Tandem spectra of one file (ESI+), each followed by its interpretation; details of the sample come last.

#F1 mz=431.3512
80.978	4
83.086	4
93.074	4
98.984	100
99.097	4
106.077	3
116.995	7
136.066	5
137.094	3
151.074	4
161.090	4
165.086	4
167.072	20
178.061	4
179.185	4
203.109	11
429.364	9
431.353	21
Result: Best ion formula, uncertain: C28H47O3+. A better scan would help confirm this. Some main peaks are unassigned, so the spectrum may be mixed. RT 477 s.

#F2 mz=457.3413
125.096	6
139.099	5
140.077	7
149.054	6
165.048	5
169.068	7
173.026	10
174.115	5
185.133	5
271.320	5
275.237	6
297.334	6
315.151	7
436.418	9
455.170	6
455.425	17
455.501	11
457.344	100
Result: Best ion formula, uncertain: C24H51NaO4P+. This ion alone may not settle the call. RT 472 s.

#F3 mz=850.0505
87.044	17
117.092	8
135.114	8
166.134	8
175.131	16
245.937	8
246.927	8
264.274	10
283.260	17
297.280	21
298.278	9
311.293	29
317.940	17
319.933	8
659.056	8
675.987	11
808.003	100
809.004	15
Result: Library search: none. Formula: undetermined. Precursor loses C3H6 to 808.003. RT 499 s.

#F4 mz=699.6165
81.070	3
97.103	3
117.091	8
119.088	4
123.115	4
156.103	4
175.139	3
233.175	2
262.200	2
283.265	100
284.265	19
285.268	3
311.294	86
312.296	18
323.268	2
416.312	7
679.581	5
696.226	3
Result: Composition C42H83O7+; not identified further. RT 510 s.

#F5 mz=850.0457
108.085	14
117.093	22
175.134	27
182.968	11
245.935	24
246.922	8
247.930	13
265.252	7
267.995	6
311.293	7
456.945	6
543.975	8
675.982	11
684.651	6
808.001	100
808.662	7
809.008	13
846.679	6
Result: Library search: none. Formula: undetermined. Precursor loses C3H6 to 808.001. RT 510 s.

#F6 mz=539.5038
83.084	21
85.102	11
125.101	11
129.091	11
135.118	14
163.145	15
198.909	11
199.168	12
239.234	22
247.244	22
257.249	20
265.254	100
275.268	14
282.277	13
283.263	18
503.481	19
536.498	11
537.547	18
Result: Composition C34H67O4+; not identified further. A better scan would help confirm this. RT 471 s.

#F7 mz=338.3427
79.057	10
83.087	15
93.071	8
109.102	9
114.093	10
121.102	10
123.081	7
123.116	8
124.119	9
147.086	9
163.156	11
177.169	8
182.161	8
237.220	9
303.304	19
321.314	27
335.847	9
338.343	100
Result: Likely the lipid FA 22:1 amide (C22H43NO, [M+H]+). RT 493 s.

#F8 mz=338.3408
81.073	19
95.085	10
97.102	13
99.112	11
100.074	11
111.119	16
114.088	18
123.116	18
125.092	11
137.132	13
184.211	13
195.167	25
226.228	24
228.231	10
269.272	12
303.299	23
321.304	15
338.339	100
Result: Best ion formula, uncertain: C22H44NO+. A better scan would help confirm this. RT 500 s.

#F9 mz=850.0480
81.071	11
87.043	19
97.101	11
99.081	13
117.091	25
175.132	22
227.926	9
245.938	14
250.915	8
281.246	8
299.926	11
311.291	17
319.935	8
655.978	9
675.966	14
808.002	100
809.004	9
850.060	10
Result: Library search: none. Formula: undetermined. Precursor loses C3H6 to 808.002. RT 512 s.

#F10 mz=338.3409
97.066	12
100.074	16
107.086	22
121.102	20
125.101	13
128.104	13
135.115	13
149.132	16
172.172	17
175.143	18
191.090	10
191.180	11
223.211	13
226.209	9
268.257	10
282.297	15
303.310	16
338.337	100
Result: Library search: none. Formula: undetermined. RT 503 s.

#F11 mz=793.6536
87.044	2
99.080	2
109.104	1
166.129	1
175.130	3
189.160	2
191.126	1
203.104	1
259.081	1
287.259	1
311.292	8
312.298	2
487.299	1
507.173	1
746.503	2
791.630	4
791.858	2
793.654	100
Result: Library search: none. Formula: undetermined. RT 468 s.

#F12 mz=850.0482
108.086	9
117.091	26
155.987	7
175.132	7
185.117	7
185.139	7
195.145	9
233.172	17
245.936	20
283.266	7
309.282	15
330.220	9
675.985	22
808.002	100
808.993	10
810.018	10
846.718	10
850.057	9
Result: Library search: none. Formula: undetermined. Precursor loses C3H6 to 808.002. RT 507 s.

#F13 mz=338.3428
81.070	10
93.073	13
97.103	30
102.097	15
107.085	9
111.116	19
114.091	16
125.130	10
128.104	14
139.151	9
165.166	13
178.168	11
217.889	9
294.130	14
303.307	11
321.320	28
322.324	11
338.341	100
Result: Composition C22H44NO+; not identified further. RT 501 s.

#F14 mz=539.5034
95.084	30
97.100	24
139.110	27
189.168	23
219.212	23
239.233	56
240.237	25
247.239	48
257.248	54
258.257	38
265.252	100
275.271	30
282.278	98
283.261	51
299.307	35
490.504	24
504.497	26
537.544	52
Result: Composition C34H67O4+; not identified further. A better scan would help confirm this. Some main peaks are unassigned, so the spectrum may be mixed. RT 471 s.

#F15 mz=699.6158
81.070	3
99.082	3
109.101	3
115.076	5	C6H11O2+
117.090	3
119.083	2
135.119	4
147.113	4
174.933	3
283.263	91	C18H35O2+
284.265	15
311.294	100	C20H39O2+
312.300	26
313.305	4
332.173	3
371.243	2
416.311	12
696.590	4
Result: [M+H]+ of C42H82O7; a weak lead is CCCCCCCCCCCCCCCCCC(=O)OCCOCCOCCOCCOC(=O)CCCCCCCCCCCCCCC or something close to it. Confidence 0.62. RT 510 s.
Ranked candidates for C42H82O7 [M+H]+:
CCCCCCCCCCCCCCCCCC(=O)OCCOCCOCCOCCOC(=O)CCCCCCCCCCCCCCC 62%
none of these 38%

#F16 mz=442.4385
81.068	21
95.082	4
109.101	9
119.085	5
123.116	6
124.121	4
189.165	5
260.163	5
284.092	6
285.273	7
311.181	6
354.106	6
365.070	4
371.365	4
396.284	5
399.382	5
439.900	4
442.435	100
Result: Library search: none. Formula: undetermined. RT 476 s.

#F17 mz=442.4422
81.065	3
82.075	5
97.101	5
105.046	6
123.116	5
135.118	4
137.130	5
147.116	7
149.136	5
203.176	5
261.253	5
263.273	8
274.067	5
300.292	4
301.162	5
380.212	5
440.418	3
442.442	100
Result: Best ion formula, uncertain: C31H56N+. A better scan would help confirm this. RT 475 s.

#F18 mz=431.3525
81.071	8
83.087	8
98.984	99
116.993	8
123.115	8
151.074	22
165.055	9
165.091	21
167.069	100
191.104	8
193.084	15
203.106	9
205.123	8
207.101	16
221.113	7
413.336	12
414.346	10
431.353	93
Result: Best ion formula, uncertain: C28H47O3+. A better scan would help confirm this. RT 511 s.

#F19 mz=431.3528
85.103	5
98.985	100
116.993	5
151.075	15	C9H11O2+
165.055	14	C9H9O3+
165.092	17	C10H13O2+
167.071	58	C9H11O3+
179.110	5
191.107	8	C12H15O2+
193.085	5	C11H13O3+
203.106	7	C13H15O2+
207.103	9
221.117	12	C13H17O3+
263.162	5	C16H23O3+
403.365	8
404.360	5
429.380	5
431.352	86	C28H47O3+ precursor
Result: Best ion formula, uncertain: C28H47O3+. A better scan would help confirm this. Confidence 0.88. RT 510 s.

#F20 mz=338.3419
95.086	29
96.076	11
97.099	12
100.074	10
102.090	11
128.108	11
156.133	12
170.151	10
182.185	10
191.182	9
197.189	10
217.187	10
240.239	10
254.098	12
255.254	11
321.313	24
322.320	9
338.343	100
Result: Likely formula C22H43NO ([M+H]+, ion C22H44NO+). RT 499 s.

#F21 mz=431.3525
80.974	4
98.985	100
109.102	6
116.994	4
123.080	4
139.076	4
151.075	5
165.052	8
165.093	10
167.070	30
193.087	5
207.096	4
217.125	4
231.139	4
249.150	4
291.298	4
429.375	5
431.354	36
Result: Best ion formula, uncertain: C28H47O3+. A better scan would help confirm this. Some main peaks are unassigned, so the spectrum may be mixed. RT 509 s.

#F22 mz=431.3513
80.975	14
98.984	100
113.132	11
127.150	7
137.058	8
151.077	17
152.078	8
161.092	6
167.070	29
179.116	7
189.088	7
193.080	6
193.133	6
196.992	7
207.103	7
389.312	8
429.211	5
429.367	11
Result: Best ion formula, uncertain: C28H47O3+. Some main peaks are unassigned, so the spectrum may be mixed. RT 466 s.

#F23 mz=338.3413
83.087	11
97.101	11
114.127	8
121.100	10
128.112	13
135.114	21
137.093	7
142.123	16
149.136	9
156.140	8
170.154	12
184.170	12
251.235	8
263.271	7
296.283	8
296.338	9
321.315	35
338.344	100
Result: Likely the lipid FA 22:1 amide (C22H43NO, [M+H]+). RT 493 s.

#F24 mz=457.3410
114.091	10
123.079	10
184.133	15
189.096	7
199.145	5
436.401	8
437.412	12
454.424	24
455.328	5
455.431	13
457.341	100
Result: Best ion formula, uncertain: C24H51NaO4P+. This ion alone may not settle the call. RT 470 s.

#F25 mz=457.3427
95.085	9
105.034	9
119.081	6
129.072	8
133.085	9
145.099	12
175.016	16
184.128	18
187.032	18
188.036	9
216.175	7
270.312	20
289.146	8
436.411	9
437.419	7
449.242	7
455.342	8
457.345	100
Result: Best ion formula, uncertain: C24H51NaO4P+. This ion alone may not settle the call. RT 473 s.

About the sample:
MS platform: maXis
Run type: blank
Study: AMG 500 09202016
MassIVE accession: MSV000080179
